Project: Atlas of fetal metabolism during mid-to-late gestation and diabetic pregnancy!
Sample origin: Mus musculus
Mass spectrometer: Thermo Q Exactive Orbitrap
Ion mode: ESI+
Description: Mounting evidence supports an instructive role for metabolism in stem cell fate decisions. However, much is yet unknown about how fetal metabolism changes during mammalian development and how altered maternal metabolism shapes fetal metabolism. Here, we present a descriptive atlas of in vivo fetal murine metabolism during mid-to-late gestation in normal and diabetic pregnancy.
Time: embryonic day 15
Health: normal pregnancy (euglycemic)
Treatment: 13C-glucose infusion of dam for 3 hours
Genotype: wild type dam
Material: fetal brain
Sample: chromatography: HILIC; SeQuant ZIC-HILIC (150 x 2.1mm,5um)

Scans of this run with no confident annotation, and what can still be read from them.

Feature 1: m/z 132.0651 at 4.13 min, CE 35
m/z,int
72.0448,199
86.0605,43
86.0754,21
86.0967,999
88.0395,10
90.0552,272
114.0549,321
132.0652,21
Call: C5H10NO3+; most likely C5H9NO3 as [M+H]+. No structure assigned. Much of the strong signal is not assigned to this ion. The spectrum may be mixed.

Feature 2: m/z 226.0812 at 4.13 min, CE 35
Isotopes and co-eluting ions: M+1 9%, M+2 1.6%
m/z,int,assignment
112.0189,17,
112.0505,999,C4H6N3O+
112.0787,12,
112.0863,10,
147.0551,17,
190.0602,54,C9H8N3O2+
208.0715,11,
Call: Tentatively Ancitabine, N=c1ccn2c(n1)OC1C(O)C(CO)OC12 (C9H11N3O4, [M+H]+).
Candidates for C9H11N3O4 [M+H]+, with the chance of each: 0.60 Ancitabine, N=c1ccn2c(n1)OC1C(O)C(CO)OC12; 0.08 3'-deoxy-3',4'-didehydro-cytidine, Nc1ccn(C2OC(CO)=CC2O)c(=O)n1; 0.08 N=c1ccn2c(n1)OCC1C(O)C(O)OC12; 0.07 N=c1ccn2c(n1)OC1C(CO)C(O)OC12; 0.17 something else

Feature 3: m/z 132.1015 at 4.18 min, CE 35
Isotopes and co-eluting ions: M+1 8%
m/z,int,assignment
72.0448,39,
86.0731,13,
86.0967,999,C5H12N+
86.1177,18,
90.0552,44,C3H8NO2+
114.0549,57,
132.1015,38,precursor
Call: C6H14NO2+; most likely C6H13NO2 as [M+H]+. No structure assigned. Likely class: Carboxylic acids and derivatives.
Candidates for C6H13NO2 [M+H]+, with the chance of each: 0.29 Isoleucine, CCC(C)C(N)C(=O)O; 0.05 Leucine, CC(C)CC(N)C(=O)O; 0.03 3-aminopentan-3-yl formate, CCC(N)(CC)OC=O; 0.63 something else

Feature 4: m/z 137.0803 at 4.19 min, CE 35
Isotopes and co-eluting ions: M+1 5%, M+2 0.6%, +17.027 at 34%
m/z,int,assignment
71.0496,999,C4H7O+
83.0494,340,C5H7O+
89.0599,104,C4H9O2+
94.0405,33,
101.0598,117,C5H9O2+
110.0347,72,
119.0351,34,
119.0701,336,C5H11O3+
Call: [M+H]+ of C5H12O4, probably Pentaerythritol, OCC(CO)(CO)CO. Likely class: Organooxygen compounds.
Candidates for C5H12O4 [M+H]+, with the chance of each: 0.73 Pentaerythritol, OCC(CO)(CO)CO; 0.04 2-Methylerythritol, CC(O)(CO)C(O)CO; 0.23 something else

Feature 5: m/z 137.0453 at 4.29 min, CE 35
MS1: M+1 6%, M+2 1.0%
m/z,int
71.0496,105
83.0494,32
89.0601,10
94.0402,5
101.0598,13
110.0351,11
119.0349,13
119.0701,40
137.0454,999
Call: Composition C5H5N4O+; not identified further.

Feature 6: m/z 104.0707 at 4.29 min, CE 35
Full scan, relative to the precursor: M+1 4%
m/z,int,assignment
57.0317,26,
57.0341,205,C3H5O+
58.0656,72,C3H8N+
63.9746,17,
75.0444,70,C3H7O2+
86.0603,999,C4H8NO+
104.0706,854,precursor
Call: Tentatively 3-aminoisobutanoic acid, CC(CN)C(=O)O or a related isomer (C4H9NO2, [M+H]+).
Candidates for C4H9NO2 [M+H]+, with the chance of each: 0.39 3-aminoisobutanoic acid, CC(CN)C(=O)O; 0.61 something else

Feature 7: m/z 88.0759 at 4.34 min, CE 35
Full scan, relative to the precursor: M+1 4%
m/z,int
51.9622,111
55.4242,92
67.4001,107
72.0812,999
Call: Composition C4H10NO+; not identified further. This scan alone may not settle the call.

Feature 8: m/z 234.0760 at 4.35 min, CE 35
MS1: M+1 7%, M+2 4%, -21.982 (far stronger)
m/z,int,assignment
85.0287,101,C4H5O2+
111.0441,17,
112.0733,166,C4H11NNaO+
144.1026,20,
144.9926,999,C3H6NaO3S+
155.0699,33,
163.0034,37,
173.0810,59,
175.0879,27,
182.1829,21,
193.0952,21,
198.2215,42,
217.1067,45,
234.0759,379,precursor
Call: Tentatively C[N+](C)(CCO)CCCS(=O)(=O)[O-] (C7H17NO4S, [M+Na]+). Likely class: Organic sulfonic acids and derivatives.
Candidates for C7H17NO4S [M+Na]+, with the chance of each: 0.57 C[N+](C)(CCO)CCCS(=O)(=O)[O-]; 0.43 something else

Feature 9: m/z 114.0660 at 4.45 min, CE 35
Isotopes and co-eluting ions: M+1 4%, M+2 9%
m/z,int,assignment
68.0499,27,
68.8909,7,
71.0294,8,
72.0447,24,C3H6NO+
86.0715,92,C3H8N3+
104.0818,26,
114.0661,999,precursor
Call: Tentatively Creatinine, CN1CC(=O)NC1=N (C4H7N3O, [M+H]+). Likely class: Carboxylic acids and derivatives.
Candidates, with the chance of each: 0.59 Creatinine, CN1CC(=O)NC1=N as [M+H]+; 0.05 Creatine, CN(CC(=O)O)C(=N)N as [M+H-H2O]+; 0.36 something else

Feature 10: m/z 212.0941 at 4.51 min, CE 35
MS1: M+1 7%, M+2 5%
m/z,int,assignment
58.0658,6,C3H8N+
72.0812,19,C4H10N+
90.0916,69,C4H12NO+
123.0108,53,C3H7O3S+
168.0683,31,C5H14NO3S+
212.0943,999,precursor
Call: Composition C7H18NO4S+; not identified further. Likely class: Organic sulfonic acids and derivatives.
Candidates for C7H17NO4S [M+H]+, with the chance of each: 0.30 C[N+](C)(CCO)CCCS(=O)(=O)[O-]; 0.70 something else

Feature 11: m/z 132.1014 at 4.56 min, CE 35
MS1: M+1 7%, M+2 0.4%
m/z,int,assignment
69.0705,17,
86.0967,999,C5H12N+
86.1188,18,
132.1017,47,precursor
Call: C6H14NO2+; most likely C6H13NO2 as [M+H]+. No structure assigned.
Candidates for C6H13NO2 [M+H]+, with the chance of each: 0.32 Leucine, CC(C)CC(N)C(=O)O; 0.11 Isoleucine, CCC(C)C(N)C(=O)O; 0.05 3-aminopentan-3-yl formate, CCC(N)(CC)OC=O; 0.04 Norleucine, CCCCC(N)C(=O)O; 0.48 something else

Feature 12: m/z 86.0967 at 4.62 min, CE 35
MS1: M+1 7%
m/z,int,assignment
56.0501,30,C3H6N+
57.0579,103,
58.0657,59,C3H8N+
69.0704,608,C5H9+
71.0736,20,
86.0967,999,precursor
Call: C5H12N+; most likely C5H11N as [M+H]+. No structure assigned.

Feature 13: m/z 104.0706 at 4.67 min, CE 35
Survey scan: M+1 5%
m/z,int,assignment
56.0502,179,C3H6N+
57.0341,202,C3H5O+
58.0657,91,C3H8N+
61.0112,516,
75.0446,28,
86.0603,999,C4H8NO+
87.0442,56,C4H7O2+
104.0707,956,precursor
Call: Tentatively 3-aminoisobutanoic acid, CC(CN)C(=O)O (C4H9NO2, [M+H]+).
Candidates for C4H9NO2 [M+H]+, with the chance of each: 0.61 3-aminoisobutanoic acid, CC(CN)C(=O)O; 0.39 something else

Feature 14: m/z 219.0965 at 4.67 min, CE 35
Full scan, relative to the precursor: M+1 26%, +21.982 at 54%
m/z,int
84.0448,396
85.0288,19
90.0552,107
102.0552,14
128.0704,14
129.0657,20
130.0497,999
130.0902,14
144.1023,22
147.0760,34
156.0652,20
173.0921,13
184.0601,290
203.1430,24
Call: Mass differences fit H2O + NH3 to 184.0601, C5H7NO3 to 90.0552. Small ions: 130.0497 C5H8NO3+, 90.0552 C3H8NO2+, 84.0448 C4H6NO+. Commonly read as 84.0448 (glutamate or glutamine fragment), though other structures fit. No formula scored well. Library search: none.

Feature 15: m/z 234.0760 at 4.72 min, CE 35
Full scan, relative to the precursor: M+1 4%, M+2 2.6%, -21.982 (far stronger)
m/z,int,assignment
85.0288,43,C4H5O2+
112.0733,149,C4H11NNaO+
135.1330,13,
144.9926,999,C3H6NaO3S+
155.0699,36,
163.0033,44,C3H8NaO4S+
173.0808,43,
186.0198,21,
193.0951,25,
217.1066,37,
234.0755,320,precursor
Call: Tentatively C[N+](C)(CCO)CCCS(=O)(=O)[O-] (C7H17NO4S, [M+Na]+). Likely class: Organic sulfonic acids and derivatives.
Candidates for C7H17NO4S [M+Na]+, with the chance of each: 0.56 C[N+](C)(CCO)CCCS(=O)(=O)[O-]; 0.44 something else

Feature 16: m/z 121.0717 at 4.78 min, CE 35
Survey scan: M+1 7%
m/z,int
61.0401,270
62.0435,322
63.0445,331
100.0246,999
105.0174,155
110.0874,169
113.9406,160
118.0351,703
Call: No formula scored well. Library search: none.

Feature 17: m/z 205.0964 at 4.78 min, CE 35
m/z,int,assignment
60.0814,102,
61.0847,29,
85.0082,19,
85.0287,999,C4H5O2+
86.0320,344,
144.0805,10,
144.1015,48,
145.0491,52,
145.1050,40,
146.0512,157,
188.0699,71,C11H10NO2+
Call: [M+H]+ of C11H12N2O2, probably Tryptophan, NC(Cc1c[nH]c2ccccc12)C(=O)O. This scan alone may not settle the call. The spectrum may be mixed.
Candidates for C11H12N2O2 [M+H]+, with the chance of each: 0.82 Tryptophan, NC(Cc1c[nH]c2ccccc12)C(=O)O; 0.18 something else

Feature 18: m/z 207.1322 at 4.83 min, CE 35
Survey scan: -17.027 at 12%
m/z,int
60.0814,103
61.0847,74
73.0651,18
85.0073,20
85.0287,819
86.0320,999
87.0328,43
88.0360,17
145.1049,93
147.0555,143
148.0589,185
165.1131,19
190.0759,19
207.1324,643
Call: Mass differences fit C3H9N to 148.0589. No formula scored well. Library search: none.

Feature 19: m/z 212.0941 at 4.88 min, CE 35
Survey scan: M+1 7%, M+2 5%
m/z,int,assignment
58.0660,6,C3H8N+
72.0813,22,C4H10N+
90.0916,69,C4H12NO+
123.0109,57,C3H7O3S+
168.0684,30,C5H14NO3S+
212.0944,999,precursor
Call: Composition C7H18NO4S+; not identified further. Likely class: Organic sulfonic acids and derivatives.
Candidates for C7H17NO4S [M+H]+, with the chance of each: 0.30 C[N+](C)(CCO)CCCS(=O)(=O)[O-]; 0.70 something else

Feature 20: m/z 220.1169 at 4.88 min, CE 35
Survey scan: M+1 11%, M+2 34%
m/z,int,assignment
84.0453,174,C4H6NO+
85.0485,73,
90.0552,999,C3H8NO2+
103.0760,138,C5H11O2+ (*C(O)C(C)(C)CO)
116.0348,205,C4H6NO3+ (*C(=O)NCCC(=O)O)
124.0757,255,C7H10NO+
130.0497,315,C5H8NO3+
131.0535,179,
142.0865,81,C7H12NO2+
184.0961,308,C9H14NO3+
185.0649,150,
202.1071,415,C9H16NO4+
205.1594,176,
220.1170,221,precursor
Call: [M+H]+ of C9H17NO5, probably pantothenic acid, CC(C)(CO)C(O)C(=O)NCCC(=O)O.
Candidates for C9H17NO5 [M+H]+, with the chance of each: 0.90 pantothenic acid, CC(C)(CO)C(O)C(=O)NCCC(=O)O; 0.10 something else

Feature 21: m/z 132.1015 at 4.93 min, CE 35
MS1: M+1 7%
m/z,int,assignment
69.0703,61,C5H9+
86.0758,20,
86.0967,999,C5H12N+
132.1013,31,precursor
Call: C6H14NO2+; most likely C6H13NO2 as [M+H]+. No structure assigned. Likely class: Carboxylic acids and derivatives.
Candidates for C6H13NO2 [M+H]+, with the chance of each: 0.32 Leucine, CC(C)CC(N)C(=O)O; 0.07 Isoleucine, CCC(C)C(N)C(=O)O; 0.04 Norleucine, CCCCC(N)C(=O)O; 0.57 something else

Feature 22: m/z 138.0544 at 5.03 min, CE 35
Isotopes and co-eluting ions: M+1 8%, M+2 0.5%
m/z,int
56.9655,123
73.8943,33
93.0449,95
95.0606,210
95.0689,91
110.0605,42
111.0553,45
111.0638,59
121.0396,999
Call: Composition C7H8NO2+; not identified further. This scan alone may not settle the call. Much of the strong signal is not assigned to this ion.

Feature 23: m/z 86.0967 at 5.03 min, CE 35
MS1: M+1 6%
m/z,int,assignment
53.9340,15,
56.0501,42,C3H6N+
56.9532,15,
57.0341,23,
57.0579,145,
58.0656,51,C3H8N+
60.9879,19,
69.0704,939,C5H9+
86.0967,999,precursor
Call: C5H12N+; most likely C5H11N as [M+H]+. No structure assigned.

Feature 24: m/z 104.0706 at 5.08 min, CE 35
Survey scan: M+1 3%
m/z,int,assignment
52.9518,15,
55.9306,21,
56.0501,272,C3H6N+
57.0342,113,C3H5O+
58.0657,56,C3H8N+
61.0113,999,
75.0445,43,C3H7O2+
86.0604,921,C4H8NO+
104.0707,760,precursor
Call: Composition C4H10NO2+; not identified further.

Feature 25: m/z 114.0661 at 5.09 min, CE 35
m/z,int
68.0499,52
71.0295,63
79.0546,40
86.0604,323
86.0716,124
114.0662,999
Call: C4H8N3O+; most likely C4H7N3O as [M+H]+. No structure assigned.

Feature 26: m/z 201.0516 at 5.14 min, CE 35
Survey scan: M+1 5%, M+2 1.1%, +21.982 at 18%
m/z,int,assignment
71.0497,999,C4H7O+
82.9897,265,H4O3P+
83.0495,487,C5H7O+
89.0600,151,C4H9O2+
101.0322,12,
101.0599,624,C5H9O2+
119.0702,712,C5H11O3+ (*CC(CO)(CO)CO)
137.0806,179,
165.0309,47,C5H10O4P+
201.0517,31,precursor
Call: [M+H]+ of C5H13O6P, probably OCC(CO)(CO)COP(O)O.
Candidates for C5H13O6P [M+H]+, with the chance of each: 0.72 OCC(CO)(CO)COP(O)O; 0.28 something else

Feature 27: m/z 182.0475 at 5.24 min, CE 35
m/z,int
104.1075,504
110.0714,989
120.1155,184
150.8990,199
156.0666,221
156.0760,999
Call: No formula scored well. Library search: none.

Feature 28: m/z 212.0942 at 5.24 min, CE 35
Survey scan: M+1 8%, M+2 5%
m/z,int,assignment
58.0659,6,C3H8N+
72.0812,20,C4H10N+
90.0916,66,C4H12NO+
123.0109,56,C3H7O3S+
168.0683,33,C5H14NO3S+
212.0944,999,precursor
Call: Composition C7H18NO4S+; not identified further. Likely class: Organic sulfonic acids and derivatives.
Candidates for C7H17NO4S [M+H]+, with the chance of each: 0.30 C[N+](C)(CCO)CCCS(=O)(=O)[O-]; 0.70 something else

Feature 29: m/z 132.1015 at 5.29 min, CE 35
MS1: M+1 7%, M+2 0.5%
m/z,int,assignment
69.0704,53,C5H9+
86.0730,11,
86.0967,999,C5H12N+
86.1177,21,
132.1016,36,precursor
Call: C6H14NO2+; most likely C6H13NO2 as [M+H]+. No structure assigned.
Candidates for C6H13NO2 [M+H]+, with the chance of each: 0.30 Norleucine, CCCCC(N)C(=O)O; 0.12 Leucine, CC(C)CC(N)C(=O)O; 0.03 Isoleucine, CCC(C)C(N)C(=O)O; 0.55 something else
